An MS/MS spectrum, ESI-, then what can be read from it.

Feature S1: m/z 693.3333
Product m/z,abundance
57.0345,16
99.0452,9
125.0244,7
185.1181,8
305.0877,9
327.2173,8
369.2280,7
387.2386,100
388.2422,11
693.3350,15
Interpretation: Small ions: 125.0244 C6H5O3-, 99.0452 C5H7O2-, 57.0345 C3H5O-. Collision energy 27.5.

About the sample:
Species named by the depositors: Canna indica
Acquired on: Q Exactive
Title: Reference metabolome of Canna indica, several tissues, redundant spectra removed
